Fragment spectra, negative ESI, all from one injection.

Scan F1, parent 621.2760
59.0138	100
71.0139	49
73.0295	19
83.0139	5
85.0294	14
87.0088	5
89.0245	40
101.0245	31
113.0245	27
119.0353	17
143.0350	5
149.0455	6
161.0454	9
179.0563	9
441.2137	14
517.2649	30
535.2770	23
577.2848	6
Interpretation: Ion C28H45O15-, likely [M-H]- of C28H46O15; structure open. Confidence 0.75. Energy setting: 27.5.
Fragment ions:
  535.2770 C25H43O12- (C3H2O3 lost)
  517.2649 C25H41O11-
  441.2137 C22H33O9-
  179.0563 C6H11O6-
  161.0454 C6H9O5-
  149.0455 C5H9O5-
  143.0350 C6H7O4-
  119.0353 C4H7O4-
  113.0245 C5H5O3-
  101.0245 C4H5O3-
  89.0245 C3H5O3-
  87.0088 C3H3O3-
  85.0294 C4H5O2-
  83.0139 C4H3O2-
  73.0295 C3H5O2-
  71.0139 C3H3O2-
  59.0138 C2H3O2-

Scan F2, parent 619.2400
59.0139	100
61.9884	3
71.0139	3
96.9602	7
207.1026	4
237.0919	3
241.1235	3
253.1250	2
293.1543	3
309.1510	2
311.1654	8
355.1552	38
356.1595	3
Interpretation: Best ion formula, uncertain: C31H39O13-. Confidence 0.86. Energy setting: 27.5.
Fragment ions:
  355.1552 C21H23O5-
  311.1654 C20H23O3-
  59.0139 C2H3O2-

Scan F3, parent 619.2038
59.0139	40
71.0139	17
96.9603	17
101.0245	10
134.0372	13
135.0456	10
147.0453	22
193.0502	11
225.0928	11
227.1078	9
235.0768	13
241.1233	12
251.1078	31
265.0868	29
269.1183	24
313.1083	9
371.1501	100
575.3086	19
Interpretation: Best ion formula, uncertain: C30H35O14-. Confidence 0.77. Energy setting: 27.5.
Fragment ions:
  371.1501 C21H23O6-
  313.1083 C18H17O5-
  269.1183 C17H17O3-
  265.0868 C17H13O3-
  251.1078 C17H15O2-
  241.1233 C16H17O2-
  235.0768 C16H11O2-
  227.1078 C15H15O2-
  225.0928 C15H13O2-
  193.0502 C10H9O4-
  147.0453 C9H7O2-
  135.0456 C8H7O2-
  134.0372 C8H6O2-•
  101.0245 C4H5O3-
  71.0139 C3H3O2-
  59.0139 C2H3O2-

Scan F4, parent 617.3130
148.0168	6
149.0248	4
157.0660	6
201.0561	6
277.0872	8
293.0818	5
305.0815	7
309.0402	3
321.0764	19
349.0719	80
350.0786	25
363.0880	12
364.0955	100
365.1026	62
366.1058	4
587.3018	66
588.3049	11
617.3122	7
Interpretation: Precursor loses CH2O to 587.3018. Candidate ion formulas, none certain: C37H45O8- (86% of fragment height). Top candidate: [M-H]- of C37H46O8. Under C37H45O8-: fragments: 587.3018 C36H43O7-, 365.1026 C21H17O6-, 363.0880 C21H15O6-, 349.0719 C20H13O6-, 321.0764 C19H13O5-, 305.0815 C19H13O4-, 293.0818 C18H13O4-, 277.0872 C18H13O3-, 201.0561 C12H9O3-, 157.0660 C11H9O-, 149.0248 C8H5O3-. Energy setting: 27.5.

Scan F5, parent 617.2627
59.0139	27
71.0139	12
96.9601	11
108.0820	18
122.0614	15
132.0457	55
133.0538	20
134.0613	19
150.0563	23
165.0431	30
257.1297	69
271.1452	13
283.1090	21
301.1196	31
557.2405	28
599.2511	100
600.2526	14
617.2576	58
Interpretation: Fragments with one fitting formula: 122.0614 C7H8NO-, 108.0820 C7H10N-, 71.0139 C3H3O2-, 59.0139 C2H3O2-. Candidate ion formulas, none certain: C33H37N4O8- (93% of fragment height). Energy setting: 27.5.

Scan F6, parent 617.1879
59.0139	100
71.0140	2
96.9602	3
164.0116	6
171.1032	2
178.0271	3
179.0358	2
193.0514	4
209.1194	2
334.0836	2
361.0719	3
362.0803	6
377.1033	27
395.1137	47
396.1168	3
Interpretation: Best ion formula, uncertain: C30H33O14-. Confidence 0.60. Energy setting: 27.5.
Fragment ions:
  395.1137 C22H19O7-
  377.1033 C22H17O6-
  59.0139 C2H3O2-

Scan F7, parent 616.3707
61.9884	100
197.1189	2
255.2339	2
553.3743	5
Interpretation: Candidate ion formulas, none certain: C31H54NO11- (88% of fragment height). Energy setting: 27.5.

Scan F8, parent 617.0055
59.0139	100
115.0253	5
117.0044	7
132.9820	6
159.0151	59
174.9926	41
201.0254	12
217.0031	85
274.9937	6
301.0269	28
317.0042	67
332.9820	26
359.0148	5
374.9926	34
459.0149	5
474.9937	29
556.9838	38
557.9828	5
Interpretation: Precursor loses C2H4O2 to 556.9838. Fragments with one fitting formula: 59.0139 C2H3O2-. Energy setting: 27.5.

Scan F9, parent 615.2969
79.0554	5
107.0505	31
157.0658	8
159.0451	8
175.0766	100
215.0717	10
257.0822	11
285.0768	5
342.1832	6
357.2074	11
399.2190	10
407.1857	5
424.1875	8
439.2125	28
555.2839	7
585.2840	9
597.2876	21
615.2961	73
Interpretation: Best ion formula, uncertain: C37H43O8-. Confidence 0.79. Energy setting: 27.5.
Fragment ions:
  615.2961 C37H43O8- precursor
  597.2876 C37H41O7- (H2O lost)
  439.2125 C26H31O6-
  399.2190 C24H31O5-
  357.2074 C22H29O4-
  285.0768 C16H13O5-
  257.0822 C15H13O4-
  215.0717 C13H11O3-
  175.0766 C11H11O2-
  159.0451 C10H7O2-
  157.0658 C11H9O-
  107.0505 C7H7O-
  79.0554 C6H7-

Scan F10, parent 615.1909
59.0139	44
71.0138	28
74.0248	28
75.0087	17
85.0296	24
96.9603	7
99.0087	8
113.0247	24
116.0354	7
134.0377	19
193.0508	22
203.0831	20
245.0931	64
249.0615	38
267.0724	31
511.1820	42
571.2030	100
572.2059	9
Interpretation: Fragments with one fitting formula: 116.0354 C4H6NO3-, 113.0247 C5H5O3-, 99.0087 C4H3O3-, 85.0296 C4H5O2-, 75.0087 C2H3O3-, 74.0248 C2H4NO2-, 71.0138 C3H3O2-, 59.0139 C2H3O2-. Commonly read as 113.0247 (hexuronic acid or hexose fragment), 74.0248 (glycinate), though other structures fit. Energy setting: 27.5.

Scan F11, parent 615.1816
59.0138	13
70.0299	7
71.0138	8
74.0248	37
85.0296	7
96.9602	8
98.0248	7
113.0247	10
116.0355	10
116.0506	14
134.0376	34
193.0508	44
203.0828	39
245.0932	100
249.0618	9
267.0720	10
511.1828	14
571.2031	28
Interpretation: Fragments with one fitting formula: 116.0506 C8H6N-, 116.0355 C4H6NO3-, 113.0247 C5H5O3-, 98.0248 C4H4NO2-, 85.0296 C4H5O2-, 74.0248 C2H4NO2-, 71.0138 C3H3O2-, 70.0299 C3H4NO-, 59.0138 C2H3O2-. Commonly read as 74.0248 (glycinate), though other structures fit. Candidate ion formulas, none certain: C33H31N2O8S- (94% of fragment height). Energy setting: 27.5.

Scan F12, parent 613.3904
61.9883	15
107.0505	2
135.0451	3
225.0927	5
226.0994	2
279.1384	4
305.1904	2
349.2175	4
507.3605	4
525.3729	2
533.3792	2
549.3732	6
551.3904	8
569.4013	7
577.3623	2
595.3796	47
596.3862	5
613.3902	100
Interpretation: Best ion formula, uncertain: C40H53O5-. Confidence 0.81. Energy setting: 27.5.
Fragment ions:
  613.3902 C40H53O5- precursor
  596.3862 C40H52O4-•
  595.3796 C40H51O4- (H2O lost)
  569.4013 C39H53O3- (CO2 lost)
  551.3904 C39H51O2- (CH2O3 lost)
  549.3732 C39H49O2- (CH2O2 + H2O lost)
  349.2175 C24H29O2-
  225.0927 C15H13O2-
  135.0451 C8H7O2-
  107.0505 C7H7O-

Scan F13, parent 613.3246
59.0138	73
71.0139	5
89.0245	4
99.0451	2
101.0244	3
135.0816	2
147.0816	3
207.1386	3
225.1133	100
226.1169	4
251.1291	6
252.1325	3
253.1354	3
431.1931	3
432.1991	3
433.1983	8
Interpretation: Fragments with one fitting formula: 71.0139 C3H3O2-, 59.0138 C2H3O2-. Candidate ion formulas, none certain: C32H45N4O8- (90% of fragment height). Energy setting: 27.5.

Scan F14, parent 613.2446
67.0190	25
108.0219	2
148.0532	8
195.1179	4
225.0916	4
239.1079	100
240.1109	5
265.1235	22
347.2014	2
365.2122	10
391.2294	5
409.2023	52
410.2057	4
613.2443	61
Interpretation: Candidate ion formulas, none certain: C36H37O9- (90% of fragment height). Top candidate: [M-H]- of C36H38O9. Under C36H37O9-: fragment formulas: 409.2023 C25H29O5-, 391.2294 C26H31O3-, 365.2122 C24H29O3-, 265.1235 C18H17O2-, 239.1079 C16H15O2-, 195.1179 C15H15-, 67.0190 C4H3O-. Energy setting: 27.5.

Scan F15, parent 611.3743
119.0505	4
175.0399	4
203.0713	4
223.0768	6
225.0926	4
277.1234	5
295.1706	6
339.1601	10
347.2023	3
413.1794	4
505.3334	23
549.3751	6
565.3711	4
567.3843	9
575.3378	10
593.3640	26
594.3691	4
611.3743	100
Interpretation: Best ion formula, uncertain: C40H51O5-. Confidence 0.61. Energy setting: 27.5.
Fragment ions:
  611.3743 C40H51O5- precursor
  593.3640 C40H49O4- (H2O lost)
  567.3843 C39H51O3- (CO2 lost)
  565.3711 C39H49O3- (CH2O2 lost)
  549.3751 C39H49O2- (CH2O3 lost)
  505.3334 C33H45O4-
  347.2023 C24H27O2-
  339.1601 C21H23O4-
  295.1706 C20H23O2-
  277.1234 C19H17O2-
  225.0926 C15H13O2-
  223.0768 C15H11O2-
  203.0713 C12H11O3-
  175.0399 C10H7O3-
  119.0505 C8H7O-

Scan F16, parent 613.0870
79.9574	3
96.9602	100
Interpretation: Ion C25H25O16S-, likely [M-H]- of C25H26O16S; structure open. Likely class: Organooxygen compounds. Confidence 0.92. Energy setting: 27.5.
Fragment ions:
  96.9602 HO4S-

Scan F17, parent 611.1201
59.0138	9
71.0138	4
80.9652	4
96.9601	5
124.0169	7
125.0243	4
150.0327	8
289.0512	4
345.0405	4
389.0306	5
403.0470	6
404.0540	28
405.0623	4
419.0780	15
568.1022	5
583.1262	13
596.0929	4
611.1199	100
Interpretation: Best ion formula, uncertain: C33H23O12-. Confidence 0.79. Energy setting: 27.5.
Fragment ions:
  611.1199 C33H23O12- precursor
  583.1262 C32H23O11- (CO lost)
  568.1022 C31H20O11-•
  419.0780 C23H15O8-
  405.0623 C22H13O8-
  404.0540 C22H12O8-•
  150.0327 C8H6O3-•
  125.0243 C6H5O3-
  124.0169 C6H4O3-•
  71.0138 C3H3O2-
  59.0138 C2H3O2-

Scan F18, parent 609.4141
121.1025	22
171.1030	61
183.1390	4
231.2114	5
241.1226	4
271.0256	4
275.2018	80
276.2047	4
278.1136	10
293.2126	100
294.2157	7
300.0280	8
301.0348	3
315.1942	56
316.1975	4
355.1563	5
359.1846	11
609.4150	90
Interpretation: Fragments with one fitting formula: 171.1030 C9H15O3-, 121.1025 C9H13-. Energy setting: 27.5.

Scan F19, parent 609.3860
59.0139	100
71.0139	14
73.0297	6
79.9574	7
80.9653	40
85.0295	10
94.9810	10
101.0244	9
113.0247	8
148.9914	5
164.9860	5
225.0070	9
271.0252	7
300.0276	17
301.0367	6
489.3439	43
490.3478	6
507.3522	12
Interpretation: Best ion formula, uncertain: C30H57O12-. Confidence 0.83. Energy setting: 27.5.
Fragment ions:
  489.3439 C26H49O8-
  113.0247 C5H5O3-
  101.0244 C4H5O3-
  85.0295 C4H5O2-
  73.0297 C3H5O2-
  71.0139 C3H3O2-
  59.0139 C2H3O2-

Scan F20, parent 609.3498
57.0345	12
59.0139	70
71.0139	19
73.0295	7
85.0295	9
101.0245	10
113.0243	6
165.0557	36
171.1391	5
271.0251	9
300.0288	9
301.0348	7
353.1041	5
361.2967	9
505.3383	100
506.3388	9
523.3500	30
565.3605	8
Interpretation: Ion C29H53O13-, likely [M-H]- of C29H54O13; structure open. Confidence 0.84. Energy setting: 27.5.
Fragment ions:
  565.3605 C28H53O11- (CO2 lost)
  523.3500 C26H51O10- (C3H2O3 lost)
  505.3383 C26H49O9-
  361.2967 C20H41O5-
  171.1391 C10H19O2-
  165.0557 C9H9O3-
  113.0243 C5H5O3-
  101.0245 C4H5O3-
  85.0295 C4H5O2-
  73.0295 C3H5O2-
  71.0139 C3H3O2-
  59.0139 C2H3O2-
  57.0345 C3H5O-

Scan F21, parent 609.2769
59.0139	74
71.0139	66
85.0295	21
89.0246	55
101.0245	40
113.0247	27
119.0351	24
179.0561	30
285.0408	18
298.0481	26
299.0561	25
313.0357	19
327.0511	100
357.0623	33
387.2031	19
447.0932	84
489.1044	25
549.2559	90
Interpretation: Ion C27H45O15-, likely [M+CH3COO]- of C25H42O13; structure open. Confidence 0.75. Energy setting: 27.5.
Fragment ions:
  549.2559 C25H41O13- (C2H4O2 lost)
  387.2031 C19H31O8-
  327.0511 C17H11O7-
  313.0357 C16H9O7-
  299.0561 C16H11O6-
  298.0481 C16H10O6-•
  285.0408 C15H9O6-
  179.0561 C6H11O6-
  119.0351 C4H7O4-
  113.0247 C5H5O3-
  101.0245 C4H5O3-
  89.0246 C3H5O3-
  85.0295 C4H5O2-
  71.0139 C3H3O2-
  59.0139 C2H3O2-

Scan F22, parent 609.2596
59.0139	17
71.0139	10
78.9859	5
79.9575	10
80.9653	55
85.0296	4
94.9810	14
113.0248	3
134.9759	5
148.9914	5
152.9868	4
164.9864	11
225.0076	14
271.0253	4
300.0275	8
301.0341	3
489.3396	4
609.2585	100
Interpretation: Fragments with one fitting formula: 113.0248 C5H5O3-, 85.0296 C4H5O2-, 71.0139 C3H3O2-, 59.0139 C2H3O2-. Energy setting: 27.5.

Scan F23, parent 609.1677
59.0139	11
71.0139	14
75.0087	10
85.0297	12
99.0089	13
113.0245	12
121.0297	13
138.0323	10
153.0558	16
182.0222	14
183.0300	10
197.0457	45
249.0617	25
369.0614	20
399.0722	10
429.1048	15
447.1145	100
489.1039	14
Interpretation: Ion C24H33O18-, likely [M-H]- of C24H34O18; structure open. Confidence 0.73. Energy setting: 27.5.
Fragment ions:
  489.1039 C23H21O12-
  447.1145 C18H23O13-
  429.1048 C18H21O12-
  249.0617 C9H13O8-
  197.0457 C9H9O5-
  183.0300 C8H7O5-
  182.0222 C8H6O5-•
  153.0558 C8H9O3-
  138.0323 C7H6O3-•
  121.0297 C7H5O2-
  113.0245 C5H5O3-
  99.0089 C4H3O3-
  85.0297 C4H5O2-
  75.0087 C2H3O3-
  71.0139 C3H3O2-
  59.0139 C2H3O2-

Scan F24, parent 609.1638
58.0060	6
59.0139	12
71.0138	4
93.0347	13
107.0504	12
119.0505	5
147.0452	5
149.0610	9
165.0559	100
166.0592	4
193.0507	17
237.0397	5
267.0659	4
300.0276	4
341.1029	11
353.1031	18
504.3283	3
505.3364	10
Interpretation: Fragments with one fitting formula: 107.0504 C7H7O-, 93.0347 C6H5O-, 59.0139 C2H3O2-. Energy setting: 27.5.

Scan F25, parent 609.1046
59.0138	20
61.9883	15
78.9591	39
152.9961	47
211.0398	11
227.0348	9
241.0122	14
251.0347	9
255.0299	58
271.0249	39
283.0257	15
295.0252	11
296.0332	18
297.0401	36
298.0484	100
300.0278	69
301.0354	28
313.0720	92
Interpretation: Fragments with one fitting formula: 59.0138 C2H3O2-. Energy setting: 27.5.

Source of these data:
Species named by the depositors: Amorpha fruticosa
Mass spectrometer: Q Exactive
Study: Reference metabolome of Amorpha fruticosa, several tissues, redundant spectra removed
